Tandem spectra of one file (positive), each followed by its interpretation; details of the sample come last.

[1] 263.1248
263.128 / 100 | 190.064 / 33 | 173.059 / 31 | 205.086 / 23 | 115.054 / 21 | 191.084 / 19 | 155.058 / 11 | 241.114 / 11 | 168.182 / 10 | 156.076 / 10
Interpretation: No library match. No confident formula. By mass alone: 156.076 C6H10N3O2+. RT 175 s.

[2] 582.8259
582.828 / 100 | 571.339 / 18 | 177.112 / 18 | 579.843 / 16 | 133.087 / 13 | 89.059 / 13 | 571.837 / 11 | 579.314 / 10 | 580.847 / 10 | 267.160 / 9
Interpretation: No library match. No confident formula. By mass alone: 133.087 C6H13O3+, 89.059 C4H9O2+. Commonly read as 133.087 (polyethylene glycol unit), 89.059 (polyethylene glycol unit), though other structures fit. RT 204 s.

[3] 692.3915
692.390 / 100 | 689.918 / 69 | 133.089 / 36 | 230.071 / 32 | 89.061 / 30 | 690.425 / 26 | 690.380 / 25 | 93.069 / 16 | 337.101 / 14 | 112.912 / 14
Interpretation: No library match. No confident formula. By mass alone: 89.061 C4H9O2+. Commonly read as 89.061 (polyethylene glycol unit), though other structures fit. RT 214 s.

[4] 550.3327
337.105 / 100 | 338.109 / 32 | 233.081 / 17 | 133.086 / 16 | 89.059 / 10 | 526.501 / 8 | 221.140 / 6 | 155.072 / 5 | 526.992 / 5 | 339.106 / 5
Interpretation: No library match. No confident formula. By mass alone: 133.086 C6H13O3+, 89.059 C4H9O2+. Commonly read as 133.086 (polyethylene glycol unit), though other structures fit. RT 224 s.

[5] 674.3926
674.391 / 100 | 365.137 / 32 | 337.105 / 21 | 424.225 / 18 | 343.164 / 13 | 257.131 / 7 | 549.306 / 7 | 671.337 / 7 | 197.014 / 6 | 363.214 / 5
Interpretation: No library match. No confident formula. RT 226 s.

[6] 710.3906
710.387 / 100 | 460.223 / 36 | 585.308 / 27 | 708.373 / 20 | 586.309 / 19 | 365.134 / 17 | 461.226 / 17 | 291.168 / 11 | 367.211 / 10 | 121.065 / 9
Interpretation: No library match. No confident formula. By mass alone: 121.065 C8H9O+. RT 231 s.

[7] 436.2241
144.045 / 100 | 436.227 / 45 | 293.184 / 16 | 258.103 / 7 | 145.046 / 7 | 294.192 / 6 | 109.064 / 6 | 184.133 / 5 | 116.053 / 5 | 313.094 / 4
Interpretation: Tentative composition C25H30N3O4+. A better scan would help confirm this. RT 236 s.
Peaks:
109.064 C7H9O+
144.045 C9H6NO+
184.133 C10H18NO2+
258.103 C17H12N3+
293.184 C16H25N2O3+
436.227 C25H30N3O4+ precursor

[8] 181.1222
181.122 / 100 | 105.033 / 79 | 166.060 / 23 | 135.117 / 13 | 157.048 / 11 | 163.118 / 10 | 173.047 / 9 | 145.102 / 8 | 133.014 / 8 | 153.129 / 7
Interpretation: Tentative composition C11H17O2+. Some main peaks are unassigned, so the spectrum may be mixed. RT 241 s.

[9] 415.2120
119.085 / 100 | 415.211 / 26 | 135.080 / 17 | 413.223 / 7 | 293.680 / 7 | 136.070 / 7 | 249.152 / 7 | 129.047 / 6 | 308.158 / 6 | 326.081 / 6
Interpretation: Tentative composition C24H31O6+. RT 304 s.
Peaks:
119.085 C9H11+
135.080 C9H11O+
415.211 C24H31O6+ precursor

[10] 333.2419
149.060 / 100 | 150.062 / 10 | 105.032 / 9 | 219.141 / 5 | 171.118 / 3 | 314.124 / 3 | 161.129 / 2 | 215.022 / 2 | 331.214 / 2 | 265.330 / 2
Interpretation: Ion formula C21H33O3+; adduct and structure open. A better scan would help confirm this. RT 337 s.
Peaks:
149.060 C9H9O2+

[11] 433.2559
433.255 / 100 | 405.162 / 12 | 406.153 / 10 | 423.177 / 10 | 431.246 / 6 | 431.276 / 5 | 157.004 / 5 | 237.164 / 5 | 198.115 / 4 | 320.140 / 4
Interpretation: Tentative composition C23H38NaO6+. A better scan would help confirm this. RT 338 s.

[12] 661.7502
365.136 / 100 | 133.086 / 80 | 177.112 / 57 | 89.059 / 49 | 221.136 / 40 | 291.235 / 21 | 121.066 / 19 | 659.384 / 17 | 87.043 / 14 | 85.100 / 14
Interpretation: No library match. No confident formula. By mass alone: 133.086 C6H13O3+, 89.059 C4H9O2+, 87.043 C4H7O2+. Commonly read as 133.086 (polyethylene glycol unit), 89.059 (polyethylene glycol unit), though other structures fit. RT 362 s.

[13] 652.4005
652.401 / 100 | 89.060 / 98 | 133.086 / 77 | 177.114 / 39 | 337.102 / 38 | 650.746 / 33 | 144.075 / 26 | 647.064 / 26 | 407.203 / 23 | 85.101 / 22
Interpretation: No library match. No confident formula. By mass alone: 133.086 C6H13O3+, 89.060 C4H9O2+, 85.101 C6H13+. Commonly read as 133.086 (polyethylene glycol unit), 89.060 (polyethylene glycol unit), though other structures fit. RT 363 s.

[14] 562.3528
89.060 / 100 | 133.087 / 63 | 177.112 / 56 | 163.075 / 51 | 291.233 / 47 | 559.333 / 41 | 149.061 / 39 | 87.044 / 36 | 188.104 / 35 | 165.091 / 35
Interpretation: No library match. No confident formula. By mass alone: 133.087 C6H13O3+, 89.060 C4H9O2+, 87.044 C4H7O2+. Commonly read as 133.087 (polyethylene glycol unit), 89.060 (polyethylene glycol unit), though other structures fit. RT 372 s.

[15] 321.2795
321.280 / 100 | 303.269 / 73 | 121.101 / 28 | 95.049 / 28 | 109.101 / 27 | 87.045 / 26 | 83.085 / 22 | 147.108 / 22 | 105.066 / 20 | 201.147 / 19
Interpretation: Ion formula C21H37O2+; adduct and structure open. RT 438 s.

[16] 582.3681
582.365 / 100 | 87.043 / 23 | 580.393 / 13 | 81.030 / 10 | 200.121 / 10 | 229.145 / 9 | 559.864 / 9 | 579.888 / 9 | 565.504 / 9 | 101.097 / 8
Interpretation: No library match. No confident formula. By mass alone: 101.097 C6H13O+. RT 469 s.

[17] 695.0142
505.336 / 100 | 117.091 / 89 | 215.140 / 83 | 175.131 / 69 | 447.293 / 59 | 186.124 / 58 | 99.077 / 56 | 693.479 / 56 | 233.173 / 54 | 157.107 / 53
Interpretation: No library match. No confident formula. By mass alone: 157.107 C6H13N4O+, 117.091 C6H13O2+. RT 484 s.

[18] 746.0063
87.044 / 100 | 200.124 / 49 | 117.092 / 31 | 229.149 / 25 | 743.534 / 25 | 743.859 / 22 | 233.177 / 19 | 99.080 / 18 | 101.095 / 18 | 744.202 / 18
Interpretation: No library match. No confident formula. By mass alone: 99.080 C6H11O+, 87.044 C4H7O2+. RT 525 s.

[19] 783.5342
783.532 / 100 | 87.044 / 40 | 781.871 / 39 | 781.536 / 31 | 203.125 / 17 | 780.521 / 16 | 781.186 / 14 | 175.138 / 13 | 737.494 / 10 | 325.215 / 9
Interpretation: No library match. No confident formula. Precursor loses C2H6O to 737.494. By mass alone: 87.044 C4H7O2+. RT 577 s.

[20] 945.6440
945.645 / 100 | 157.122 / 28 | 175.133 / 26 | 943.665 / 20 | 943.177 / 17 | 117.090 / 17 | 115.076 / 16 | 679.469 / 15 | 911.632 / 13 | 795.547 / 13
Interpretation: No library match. No confident formula. RT 584 s.

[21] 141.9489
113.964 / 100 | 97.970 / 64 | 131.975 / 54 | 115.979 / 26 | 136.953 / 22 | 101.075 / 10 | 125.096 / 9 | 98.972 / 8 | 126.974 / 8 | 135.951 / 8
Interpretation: Likely inorganic or metal-containing ion. RT 699 s.

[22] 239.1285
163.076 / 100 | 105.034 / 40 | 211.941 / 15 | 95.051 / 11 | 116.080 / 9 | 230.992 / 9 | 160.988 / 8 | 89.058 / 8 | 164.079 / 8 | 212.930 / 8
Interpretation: Likely formula C13H18O4 ([M+H]+, ion C13H19O4+). Class: Benzene and substituted derivatives. A better scan would help confirm this. RT 772 s.
Peaks:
105.034 C7H5O+
163.076 C10H11O2+ loss of C3H8O2
Candidates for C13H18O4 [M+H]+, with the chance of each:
1-(2-hydroxypropoxy)propan-2-yl benzoate, CC(O)COCC(C)OC(=O)c1ccccc1 0.30
3-(3-hydroxypropoxy)propyl benzoate, O=C(OCCCOCCCO)c1ccccc1 0.11
2-(2-hydroxypropoxy)propyl benzoate, CC(O)COC(C)COC(=O)c1ccccc1 0.05
1-(1-hydroxypropan-2-yloxy)propan-2-yl benzoate, CC(CO)OCC(C)OC(=O)c1ccccc1 0.05
2-(1-hydroxypropan-2-yloxy)propyl benzoate, CC(CO)OC(C)COC(=O)c1ccccc1 0.03
not listed 0.46

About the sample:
Organism or sample type: Homo sapiens
Instrument: maXis
Material: feces
Project: Danone fermentation study
